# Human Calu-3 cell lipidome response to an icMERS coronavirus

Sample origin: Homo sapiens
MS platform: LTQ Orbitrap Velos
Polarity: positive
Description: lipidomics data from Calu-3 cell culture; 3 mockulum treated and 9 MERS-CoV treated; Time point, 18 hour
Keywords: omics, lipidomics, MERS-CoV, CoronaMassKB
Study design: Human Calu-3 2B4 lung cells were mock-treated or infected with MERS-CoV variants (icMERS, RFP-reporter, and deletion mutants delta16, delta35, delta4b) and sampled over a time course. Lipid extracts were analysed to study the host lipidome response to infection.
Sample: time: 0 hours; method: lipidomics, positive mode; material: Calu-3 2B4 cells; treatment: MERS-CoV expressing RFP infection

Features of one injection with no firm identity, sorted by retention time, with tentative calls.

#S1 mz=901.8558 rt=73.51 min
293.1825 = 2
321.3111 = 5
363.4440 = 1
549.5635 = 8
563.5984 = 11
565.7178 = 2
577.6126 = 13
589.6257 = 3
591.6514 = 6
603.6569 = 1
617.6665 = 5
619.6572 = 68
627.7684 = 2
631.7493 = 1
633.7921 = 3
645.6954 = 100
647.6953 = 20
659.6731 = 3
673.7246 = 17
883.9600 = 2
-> Ion formula C59H113O5+; adduct and structure open. A better scan would help confirm this.

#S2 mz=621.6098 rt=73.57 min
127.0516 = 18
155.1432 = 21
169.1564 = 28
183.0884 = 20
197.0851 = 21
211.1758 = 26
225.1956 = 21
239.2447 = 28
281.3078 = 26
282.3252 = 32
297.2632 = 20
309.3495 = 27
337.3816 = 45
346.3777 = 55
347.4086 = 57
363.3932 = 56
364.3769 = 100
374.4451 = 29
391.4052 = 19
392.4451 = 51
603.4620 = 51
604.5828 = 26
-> Neutral losses: NH3 to 604.5828. Low-mass fragments fit 155.1432 C10H19O+.

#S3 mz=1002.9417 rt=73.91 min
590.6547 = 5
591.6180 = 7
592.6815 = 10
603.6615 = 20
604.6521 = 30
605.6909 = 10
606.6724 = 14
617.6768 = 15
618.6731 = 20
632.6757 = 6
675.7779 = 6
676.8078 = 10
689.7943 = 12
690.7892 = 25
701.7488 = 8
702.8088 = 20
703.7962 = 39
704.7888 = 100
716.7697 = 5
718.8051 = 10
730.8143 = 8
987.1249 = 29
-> Tentative composition C64H124NO6+.

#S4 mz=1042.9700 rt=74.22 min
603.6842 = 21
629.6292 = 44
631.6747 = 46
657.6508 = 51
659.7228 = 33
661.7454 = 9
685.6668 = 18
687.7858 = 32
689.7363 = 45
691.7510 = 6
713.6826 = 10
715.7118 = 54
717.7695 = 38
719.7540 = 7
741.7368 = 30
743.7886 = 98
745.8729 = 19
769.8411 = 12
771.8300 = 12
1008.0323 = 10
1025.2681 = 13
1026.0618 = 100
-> Ion formula C67H128NO6+; adduct and structure open. A better scan would help confirm this.

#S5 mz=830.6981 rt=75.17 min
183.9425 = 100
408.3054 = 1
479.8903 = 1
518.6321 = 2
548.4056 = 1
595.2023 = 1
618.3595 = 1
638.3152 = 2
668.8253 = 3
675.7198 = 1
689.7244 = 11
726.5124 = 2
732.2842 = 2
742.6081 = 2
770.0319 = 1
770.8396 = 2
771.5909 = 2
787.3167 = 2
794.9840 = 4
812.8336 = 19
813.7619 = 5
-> Tentative composition C48H97NO7P+. A better scan would help confirm this. Much of the strong signal is not assigned to this ion.

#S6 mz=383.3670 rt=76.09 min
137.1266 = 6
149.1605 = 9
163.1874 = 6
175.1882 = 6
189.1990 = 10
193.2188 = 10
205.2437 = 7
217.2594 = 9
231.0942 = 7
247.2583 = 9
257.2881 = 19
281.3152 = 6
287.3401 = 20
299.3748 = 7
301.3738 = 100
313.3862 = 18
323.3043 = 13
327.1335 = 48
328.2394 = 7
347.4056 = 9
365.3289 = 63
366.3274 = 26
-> Ion formula C28H47+; adduct and structure open. A better scan would help confirm this. Much of the strong signal is not assigned to this ion.

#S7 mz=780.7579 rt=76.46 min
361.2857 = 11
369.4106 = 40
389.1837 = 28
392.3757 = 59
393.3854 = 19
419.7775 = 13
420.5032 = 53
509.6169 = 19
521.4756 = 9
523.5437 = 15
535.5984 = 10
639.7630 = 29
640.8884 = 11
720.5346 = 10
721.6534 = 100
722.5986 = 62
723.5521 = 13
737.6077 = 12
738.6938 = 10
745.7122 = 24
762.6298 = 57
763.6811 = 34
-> Tentative composition C53H98NO2+. Much of the strong signal is not assigned to this ion.

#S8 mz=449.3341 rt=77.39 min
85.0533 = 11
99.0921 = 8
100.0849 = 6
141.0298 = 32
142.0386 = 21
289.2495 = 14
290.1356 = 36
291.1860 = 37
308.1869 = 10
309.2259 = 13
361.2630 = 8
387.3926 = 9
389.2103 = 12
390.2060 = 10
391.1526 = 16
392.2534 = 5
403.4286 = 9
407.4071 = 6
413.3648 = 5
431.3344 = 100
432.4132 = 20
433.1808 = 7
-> Low-mass fragments fit 141.0298 C5H5N2O3+, 99.0921 C5H11N2+.

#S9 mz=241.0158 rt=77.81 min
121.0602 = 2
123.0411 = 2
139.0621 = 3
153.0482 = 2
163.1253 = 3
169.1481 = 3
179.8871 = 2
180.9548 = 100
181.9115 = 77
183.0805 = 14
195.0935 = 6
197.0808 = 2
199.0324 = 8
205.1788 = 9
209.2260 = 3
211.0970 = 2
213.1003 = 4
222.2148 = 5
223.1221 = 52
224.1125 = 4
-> Reads as inorganic or metal-containing ion. A better scan would help confirm this. (p = 0.78)

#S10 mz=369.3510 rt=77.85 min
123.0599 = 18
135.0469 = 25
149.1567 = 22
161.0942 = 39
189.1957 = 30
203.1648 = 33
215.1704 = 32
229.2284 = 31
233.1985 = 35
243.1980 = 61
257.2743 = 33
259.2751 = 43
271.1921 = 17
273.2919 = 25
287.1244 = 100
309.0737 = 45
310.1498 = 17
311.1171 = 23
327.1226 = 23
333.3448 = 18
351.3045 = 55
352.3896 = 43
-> Ion formula C27H45+; adduct and structure open. A better scan would help confirm this. Much of the strong signal is not assigned to this ion.

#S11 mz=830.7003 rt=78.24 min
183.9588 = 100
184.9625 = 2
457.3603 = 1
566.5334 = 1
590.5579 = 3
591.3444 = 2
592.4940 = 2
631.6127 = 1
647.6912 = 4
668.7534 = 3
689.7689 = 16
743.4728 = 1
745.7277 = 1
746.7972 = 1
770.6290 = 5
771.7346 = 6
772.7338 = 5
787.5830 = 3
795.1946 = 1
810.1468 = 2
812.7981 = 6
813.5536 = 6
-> Tentative composition C48H97NO7P+. A better scan would help confirm this. Much of the strong signal is not assigned to this ion.

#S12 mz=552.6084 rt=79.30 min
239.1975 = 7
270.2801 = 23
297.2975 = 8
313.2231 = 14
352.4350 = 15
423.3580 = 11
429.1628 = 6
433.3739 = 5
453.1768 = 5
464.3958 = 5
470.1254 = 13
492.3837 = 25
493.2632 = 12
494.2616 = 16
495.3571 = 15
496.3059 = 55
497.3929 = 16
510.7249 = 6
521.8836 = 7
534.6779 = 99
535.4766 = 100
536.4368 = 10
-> Tentative composition C37H78NO+. A better scan would help confirm this.

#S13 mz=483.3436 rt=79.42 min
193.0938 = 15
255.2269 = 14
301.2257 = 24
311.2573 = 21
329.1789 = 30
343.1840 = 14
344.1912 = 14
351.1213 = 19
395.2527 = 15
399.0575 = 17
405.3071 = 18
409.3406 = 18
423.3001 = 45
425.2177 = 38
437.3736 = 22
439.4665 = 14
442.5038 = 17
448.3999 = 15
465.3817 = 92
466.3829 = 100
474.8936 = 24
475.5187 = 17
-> Tentative composition C29H48NaO4+. A better scan would help confirm this.

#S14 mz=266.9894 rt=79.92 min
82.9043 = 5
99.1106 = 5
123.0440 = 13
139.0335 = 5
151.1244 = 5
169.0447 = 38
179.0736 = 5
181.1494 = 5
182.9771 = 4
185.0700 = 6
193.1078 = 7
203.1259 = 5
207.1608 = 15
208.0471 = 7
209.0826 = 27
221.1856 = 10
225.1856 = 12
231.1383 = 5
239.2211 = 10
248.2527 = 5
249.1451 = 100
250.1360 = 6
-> Reads as inorganic or metal-containing ion. A better scan would help confirm this. (p = 0.78)

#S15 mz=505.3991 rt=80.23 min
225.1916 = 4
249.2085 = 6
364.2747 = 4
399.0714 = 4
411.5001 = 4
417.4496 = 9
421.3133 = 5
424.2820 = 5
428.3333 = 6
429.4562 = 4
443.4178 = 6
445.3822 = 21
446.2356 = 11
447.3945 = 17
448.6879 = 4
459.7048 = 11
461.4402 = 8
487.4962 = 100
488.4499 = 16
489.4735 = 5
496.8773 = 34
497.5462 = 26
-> Tentative composition C30H53N2O4+. A better scan would help confirm this.

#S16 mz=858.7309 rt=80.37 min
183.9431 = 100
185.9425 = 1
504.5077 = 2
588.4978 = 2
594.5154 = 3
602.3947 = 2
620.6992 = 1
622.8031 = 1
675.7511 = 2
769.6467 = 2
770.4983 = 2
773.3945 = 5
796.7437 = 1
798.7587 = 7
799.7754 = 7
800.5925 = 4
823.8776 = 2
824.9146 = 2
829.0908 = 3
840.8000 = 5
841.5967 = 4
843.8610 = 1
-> Tentative composition C50H101NO7P+. Another ion of the same compound would help confirm this. Much of the strong signal is not assigned to this ion.

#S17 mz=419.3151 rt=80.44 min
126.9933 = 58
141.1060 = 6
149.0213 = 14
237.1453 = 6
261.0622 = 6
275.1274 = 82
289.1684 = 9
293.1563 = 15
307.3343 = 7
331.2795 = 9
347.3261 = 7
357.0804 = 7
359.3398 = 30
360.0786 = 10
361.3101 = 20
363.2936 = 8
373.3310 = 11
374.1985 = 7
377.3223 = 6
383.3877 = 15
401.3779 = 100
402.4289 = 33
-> Tentative composition C26H43O4+. Much of the strong signal is not assigned to this ion.

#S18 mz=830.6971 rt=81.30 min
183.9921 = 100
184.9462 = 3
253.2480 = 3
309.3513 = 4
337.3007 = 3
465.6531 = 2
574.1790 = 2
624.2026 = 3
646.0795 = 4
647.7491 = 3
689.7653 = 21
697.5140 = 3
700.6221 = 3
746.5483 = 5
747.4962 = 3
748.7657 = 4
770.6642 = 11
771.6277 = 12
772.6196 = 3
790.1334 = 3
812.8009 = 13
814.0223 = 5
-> Tentative composition C48H97NO7P+. (p = 0.53).
Fragment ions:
  771.6277 C45H88O7P+ (C3H9N lost)
  183.9921 C7H5O4P+•

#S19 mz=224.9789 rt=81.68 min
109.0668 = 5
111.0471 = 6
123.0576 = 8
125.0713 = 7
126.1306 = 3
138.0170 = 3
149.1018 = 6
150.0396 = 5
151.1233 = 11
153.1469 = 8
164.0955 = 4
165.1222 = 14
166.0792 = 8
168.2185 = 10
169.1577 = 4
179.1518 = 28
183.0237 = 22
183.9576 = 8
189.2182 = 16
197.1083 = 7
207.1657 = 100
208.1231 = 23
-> No annotation.

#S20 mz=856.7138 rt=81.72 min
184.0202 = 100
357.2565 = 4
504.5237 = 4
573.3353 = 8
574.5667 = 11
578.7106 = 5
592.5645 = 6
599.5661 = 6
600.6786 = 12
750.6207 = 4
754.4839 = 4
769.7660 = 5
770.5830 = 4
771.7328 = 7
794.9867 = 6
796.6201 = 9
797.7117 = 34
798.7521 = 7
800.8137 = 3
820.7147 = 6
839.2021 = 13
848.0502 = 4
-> Tentative composition C50H99NO7P+. A better scan would help confirm this.

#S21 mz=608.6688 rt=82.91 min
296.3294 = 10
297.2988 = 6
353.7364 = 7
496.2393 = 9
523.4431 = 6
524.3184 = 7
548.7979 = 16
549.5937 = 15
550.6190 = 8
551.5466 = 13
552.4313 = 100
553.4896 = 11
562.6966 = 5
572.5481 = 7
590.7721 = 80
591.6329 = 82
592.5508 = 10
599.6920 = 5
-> Tentative composition C41H86NO+.

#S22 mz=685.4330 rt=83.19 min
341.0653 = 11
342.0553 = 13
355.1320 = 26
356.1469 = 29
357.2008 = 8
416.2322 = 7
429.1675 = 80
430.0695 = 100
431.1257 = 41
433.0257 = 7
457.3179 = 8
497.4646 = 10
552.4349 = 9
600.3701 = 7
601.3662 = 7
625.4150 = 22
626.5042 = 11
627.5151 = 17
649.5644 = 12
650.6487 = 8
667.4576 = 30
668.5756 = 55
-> Ion formula C42H63NaO4P+; adduct and structure open. Another ion of the same compound would help confirm this.
